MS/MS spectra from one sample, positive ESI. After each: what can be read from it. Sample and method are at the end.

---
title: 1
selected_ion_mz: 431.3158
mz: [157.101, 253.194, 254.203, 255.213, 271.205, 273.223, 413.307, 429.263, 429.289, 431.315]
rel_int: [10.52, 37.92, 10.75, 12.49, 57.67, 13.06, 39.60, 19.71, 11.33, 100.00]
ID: The ion is C27H43O4+. This scan alone may not settle the call. It comes off at 444 s.

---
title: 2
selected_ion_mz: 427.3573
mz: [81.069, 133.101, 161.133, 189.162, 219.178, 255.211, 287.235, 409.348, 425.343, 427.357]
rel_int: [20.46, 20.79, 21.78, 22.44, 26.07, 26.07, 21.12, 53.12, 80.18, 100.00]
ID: The ion is C29H47O2+. It comes off at 452 s.

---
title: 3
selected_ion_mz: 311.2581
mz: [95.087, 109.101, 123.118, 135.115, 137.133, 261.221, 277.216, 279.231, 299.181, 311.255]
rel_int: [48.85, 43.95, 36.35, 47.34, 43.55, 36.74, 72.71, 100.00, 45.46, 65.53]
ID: Neutral losses: CH4O to 279.231. Fragments with one fitting formula: 109.101 C8H13+. It comes off at 425 s.

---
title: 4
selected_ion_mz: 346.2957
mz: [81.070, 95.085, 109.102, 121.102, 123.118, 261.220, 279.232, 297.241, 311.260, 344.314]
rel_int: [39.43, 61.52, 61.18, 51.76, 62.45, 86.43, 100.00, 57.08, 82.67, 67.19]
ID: Fragments with one fitting formula: 95.085 C7H11+, 81.070 C6H9+. It comes off at 426 s.

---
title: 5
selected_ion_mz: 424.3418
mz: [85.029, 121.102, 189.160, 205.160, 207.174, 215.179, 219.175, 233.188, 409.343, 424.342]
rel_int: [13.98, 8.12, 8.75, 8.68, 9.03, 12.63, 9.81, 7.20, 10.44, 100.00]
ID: Best ion formula, uncertain: C25H46NO4+. It comes off at 441 s.

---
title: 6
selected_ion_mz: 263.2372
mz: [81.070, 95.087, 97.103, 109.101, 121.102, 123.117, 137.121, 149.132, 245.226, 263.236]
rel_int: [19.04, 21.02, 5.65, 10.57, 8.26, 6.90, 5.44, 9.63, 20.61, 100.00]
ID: The ion is C18H31O+. It comes off at 444 s.

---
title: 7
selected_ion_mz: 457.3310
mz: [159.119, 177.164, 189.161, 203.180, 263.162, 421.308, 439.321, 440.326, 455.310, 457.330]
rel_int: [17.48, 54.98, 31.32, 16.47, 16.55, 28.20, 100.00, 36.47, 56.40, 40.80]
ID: The ion is C29H45O4+. This scan alone may not settle the call. It comes off at 432 s.

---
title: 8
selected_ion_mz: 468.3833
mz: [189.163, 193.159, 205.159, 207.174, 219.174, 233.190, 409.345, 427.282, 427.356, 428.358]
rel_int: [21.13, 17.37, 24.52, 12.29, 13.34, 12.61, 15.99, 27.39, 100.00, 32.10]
ann: ["C14H21+", "C13H21O+", "C14H21O+", "C14H23O+", "C15H23O+", "C16H25O+", "C29H45O+", null, "C29H47O2+", null]
ID: Best ion formula, uncertain: C31H50NO2+. Another ion of the same compound would help confirm this. It comes off at 440 s.

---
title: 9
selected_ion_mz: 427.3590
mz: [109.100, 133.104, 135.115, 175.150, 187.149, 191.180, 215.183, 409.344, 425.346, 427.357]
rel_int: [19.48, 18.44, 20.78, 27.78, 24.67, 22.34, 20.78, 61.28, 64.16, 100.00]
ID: Not annotated. It comes off at 451 s.

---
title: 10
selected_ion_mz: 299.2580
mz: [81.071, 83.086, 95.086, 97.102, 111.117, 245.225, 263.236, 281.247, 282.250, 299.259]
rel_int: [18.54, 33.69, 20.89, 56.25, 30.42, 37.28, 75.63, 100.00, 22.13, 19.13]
ann: ["C6H9+", "C6H11+", "C7H11+", "C7H13+", "C8H15+", null, "C18H31O+", "C18H33O2+", null, "precursor"]
ID: The ion is C18H35O3+. It comes off at 443 s.

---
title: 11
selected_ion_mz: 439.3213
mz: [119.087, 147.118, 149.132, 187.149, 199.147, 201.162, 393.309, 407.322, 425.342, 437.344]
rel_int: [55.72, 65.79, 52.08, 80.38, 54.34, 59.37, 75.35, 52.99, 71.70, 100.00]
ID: Unknown. It comes off at 441 s.

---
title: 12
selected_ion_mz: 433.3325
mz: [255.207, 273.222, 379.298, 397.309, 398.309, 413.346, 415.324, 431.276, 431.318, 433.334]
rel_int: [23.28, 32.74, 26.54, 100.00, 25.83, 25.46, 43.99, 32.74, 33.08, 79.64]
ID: Unknown. It comes off at 431 s.

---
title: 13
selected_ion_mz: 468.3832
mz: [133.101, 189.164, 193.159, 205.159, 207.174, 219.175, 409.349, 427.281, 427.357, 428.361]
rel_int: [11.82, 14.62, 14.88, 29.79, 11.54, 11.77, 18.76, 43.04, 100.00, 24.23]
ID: Fragments with one fitting formula: 133.101 C10H13+. It comes off at 438 s.

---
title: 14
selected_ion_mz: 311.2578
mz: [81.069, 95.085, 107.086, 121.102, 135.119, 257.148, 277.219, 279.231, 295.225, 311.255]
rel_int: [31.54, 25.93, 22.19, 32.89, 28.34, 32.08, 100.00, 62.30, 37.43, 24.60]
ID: The ion is C19H35O3+. Much of the strong signal is not assigned to this ion. It comes off at 426 s.

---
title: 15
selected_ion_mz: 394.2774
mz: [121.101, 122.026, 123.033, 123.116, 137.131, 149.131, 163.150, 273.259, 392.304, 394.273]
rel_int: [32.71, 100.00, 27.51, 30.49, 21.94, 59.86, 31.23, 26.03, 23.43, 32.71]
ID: C23H40NO2S+; most likely C23H39NO2S as [M+H]+. No structure assigned. It comes off at 441 s.

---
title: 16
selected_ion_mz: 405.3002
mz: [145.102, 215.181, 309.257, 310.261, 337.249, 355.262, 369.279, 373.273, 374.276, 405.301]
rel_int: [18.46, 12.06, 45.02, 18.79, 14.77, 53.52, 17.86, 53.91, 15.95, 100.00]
ann: ["C11H13+", null, "C23H33+", null, null, "C24H35O2+", "C25H37O2+", "C24H37O3+", null, "precursor"]
ID: [M+H]+ of C25H40O4; probably methyl (3alpha)-3-hydroxy-12-oxocholan-24-oate, COC(=O)CCC(C)C1CCC2C3CCC4CC(O)CCC4(C)C3CC(=O)C12C or a near isomer. It comes off at 440 s.
Ranked candidates for C25H40O4 [M+H]+: methyl (3alpha)-3-hydroxy-12-oxocholan-24-oate, COC(=O)CCC(C)C1CCC2C3CCC4CC(O)CCC4(C)C3CC(=O)C12C 0.28; COC(=O)CCC(C)C1CCC2C3CCC4CCCCC4(C)C3C(O)C(=O)C12C 0.18; COC1CCC2(C)C(CCC3C2CC(=O)C2(C)C(C(C)CCC(=O)O)CCC32)C1 0.10; other 0.44

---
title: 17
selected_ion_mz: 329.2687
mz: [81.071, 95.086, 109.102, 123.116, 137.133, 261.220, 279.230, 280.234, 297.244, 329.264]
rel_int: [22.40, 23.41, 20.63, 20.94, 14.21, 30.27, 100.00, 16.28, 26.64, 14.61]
ann: ["C6H9+", "C7H11+", "C8H13+", "C9H15+", "C10H17+", "C18H29O+", null, null, null, null]
ID: The ion is C19H37O4+. It comes off at 424 s.

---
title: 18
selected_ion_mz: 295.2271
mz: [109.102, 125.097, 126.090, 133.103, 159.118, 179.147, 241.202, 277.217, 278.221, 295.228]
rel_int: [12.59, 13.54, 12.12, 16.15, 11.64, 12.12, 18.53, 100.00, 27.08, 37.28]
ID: The ion is C18H31O3+. It comes off at 454 s.

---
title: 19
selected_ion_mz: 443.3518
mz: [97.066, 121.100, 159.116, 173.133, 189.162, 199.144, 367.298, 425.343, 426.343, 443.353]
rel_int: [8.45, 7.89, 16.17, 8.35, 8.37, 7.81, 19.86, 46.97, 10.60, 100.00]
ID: The ion is C29H47O3+. This scan alone may not settle the call. It comes off at 440 s.

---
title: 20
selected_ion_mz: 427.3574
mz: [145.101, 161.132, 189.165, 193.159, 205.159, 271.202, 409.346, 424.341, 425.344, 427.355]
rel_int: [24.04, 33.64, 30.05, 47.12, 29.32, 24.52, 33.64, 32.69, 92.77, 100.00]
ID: Best ion formula, uncertain: C29H47O2+. It comes off at 442 s.

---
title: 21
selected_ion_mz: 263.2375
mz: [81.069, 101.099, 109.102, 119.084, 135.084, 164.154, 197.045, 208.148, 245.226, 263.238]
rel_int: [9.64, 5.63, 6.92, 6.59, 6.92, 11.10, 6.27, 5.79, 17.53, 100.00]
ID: Best ion formula, uncertain: C18H31O+. It comes off at 443 s.

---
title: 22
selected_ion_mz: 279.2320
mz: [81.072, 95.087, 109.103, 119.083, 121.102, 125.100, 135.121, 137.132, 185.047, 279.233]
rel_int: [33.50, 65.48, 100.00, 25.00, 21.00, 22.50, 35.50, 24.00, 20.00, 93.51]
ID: Fragments with one fitting formula: 137.132 C10H17+, 121.102 C9H13+. It comes off at 425 s.

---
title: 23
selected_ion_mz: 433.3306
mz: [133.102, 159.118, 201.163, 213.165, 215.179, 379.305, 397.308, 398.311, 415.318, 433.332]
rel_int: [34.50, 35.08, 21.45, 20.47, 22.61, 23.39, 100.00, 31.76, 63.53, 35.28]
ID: The ion is C27H45O4+. It comes off at 438 s.

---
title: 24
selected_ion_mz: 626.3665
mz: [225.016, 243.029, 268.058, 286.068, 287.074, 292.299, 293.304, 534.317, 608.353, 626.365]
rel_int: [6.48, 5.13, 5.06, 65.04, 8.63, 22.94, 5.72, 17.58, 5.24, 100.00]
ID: Candidate ion formulas, none certain: C34H53NNaO8+, score 0.16. It comes off at 449 s.

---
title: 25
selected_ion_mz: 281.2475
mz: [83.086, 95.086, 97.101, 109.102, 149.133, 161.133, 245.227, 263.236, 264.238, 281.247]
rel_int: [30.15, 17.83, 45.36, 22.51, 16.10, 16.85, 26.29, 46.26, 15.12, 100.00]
ann: ["C6H11+", "C7H11+", "C7H13+", null, "C11H17+", null, "C18H29+", "C18H31O+", null, "precursor"]
ID: C18H33O2+; most likely C18H32O2 as [M+H]+. No structure assigned. Class: Fatty Acyls. It comes off at 443 s.

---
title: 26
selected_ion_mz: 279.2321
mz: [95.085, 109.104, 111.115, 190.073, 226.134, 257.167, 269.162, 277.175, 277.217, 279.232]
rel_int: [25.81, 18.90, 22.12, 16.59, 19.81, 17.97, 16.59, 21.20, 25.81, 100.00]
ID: The ion is C18H31O2+. Much of the strong signal is not assigned to this ion. It comes off at 427 s.

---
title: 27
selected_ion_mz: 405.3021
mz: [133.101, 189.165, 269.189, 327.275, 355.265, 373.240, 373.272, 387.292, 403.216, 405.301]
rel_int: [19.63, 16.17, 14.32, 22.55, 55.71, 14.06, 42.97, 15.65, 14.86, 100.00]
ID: Neutral losses: H2O to 387.292. Fragments with one fitting formula: 133.101 C10H13+. It comes off at 429 s.

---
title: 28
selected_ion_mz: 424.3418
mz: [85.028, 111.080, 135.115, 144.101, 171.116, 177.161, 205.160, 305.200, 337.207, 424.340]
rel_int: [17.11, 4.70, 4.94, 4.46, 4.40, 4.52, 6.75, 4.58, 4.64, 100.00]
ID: Best ion formula, uncertain: C25H46NO4+. It comes off at 442 s.

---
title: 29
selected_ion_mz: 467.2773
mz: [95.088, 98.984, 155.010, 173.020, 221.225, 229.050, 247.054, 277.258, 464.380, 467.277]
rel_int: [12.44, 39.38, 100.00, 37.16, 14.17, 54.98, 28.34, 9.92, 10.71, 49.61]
ann: [null, "H4O4P+", "C3H8O5P+", "C3H10O6P+", null, null, null, null, null, "precursor"]
ID: Best ion formula, uncertain: C22H44O8P+. It comes off at 430 s.

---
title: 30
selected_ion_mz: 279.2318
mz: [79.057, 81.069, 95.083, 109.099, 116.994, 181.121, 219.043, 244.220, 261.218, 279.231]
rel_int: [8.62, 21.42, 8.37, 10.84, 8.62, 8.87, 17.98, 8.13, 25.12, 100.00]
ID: The ion is C18H31O2+. It comes off at 426 s.

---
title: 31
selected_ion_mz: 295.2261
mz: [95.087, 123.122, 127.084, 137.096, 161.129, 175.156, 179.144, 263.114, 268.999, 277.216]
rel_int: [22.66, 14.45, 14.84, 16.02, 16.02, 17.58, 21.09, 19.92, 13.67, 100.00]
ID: C18H31O3+; most likely C18H30O3 as [M+H]+. No structure assigned. It comes off at 452 s.

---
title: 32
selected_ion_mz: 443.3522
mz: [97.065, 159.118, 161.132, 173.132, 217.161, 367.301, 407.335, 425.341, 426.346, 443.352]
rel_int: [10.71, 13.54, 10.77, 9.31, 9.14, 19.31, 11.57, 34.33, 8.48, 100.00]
ann: ["C6H9O+", null, "C12H17+", "C13H17+", null, "C26H39O+", null, "C29H45O2+", null, "precursor"]
ID: C29H47O3+; most likely C29H46O3 as [M+H]+. No structure assigned. It comes off at 439 s.

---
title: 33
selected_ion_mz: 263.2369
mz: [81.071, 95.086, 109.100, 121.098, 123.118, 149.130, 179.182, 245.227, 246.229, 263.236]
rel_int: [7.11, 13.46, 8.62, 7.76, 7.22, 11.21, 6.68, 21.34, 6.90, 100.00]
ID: The ion is C18H31O+. This scan alone may not settle the call. It comes off at 446 s.

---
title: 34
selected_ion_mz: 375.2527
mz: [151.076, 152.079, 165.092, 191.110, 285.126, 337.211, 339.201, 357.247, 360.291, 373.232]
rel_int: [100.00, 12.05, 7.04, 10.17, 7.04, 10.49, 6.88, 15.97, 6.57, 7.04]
ann: ["C9H11O2+", null, "C10H13O2+", null, null, null, null, null, null, null]
ID: C23H35O4+; most likely C23H34O4 as [M+H]+. No structure assigned. It comes off at 451 s.

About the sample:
Species: Mus musculus
Mass spectrometer: Bruker impact HD (Q-TOF)
Preparation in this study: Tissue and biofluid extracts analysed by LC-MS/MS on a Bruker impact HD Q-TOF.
Sample metadata: treatment: saline (vehicle control); time: embryonic day 17.5
Data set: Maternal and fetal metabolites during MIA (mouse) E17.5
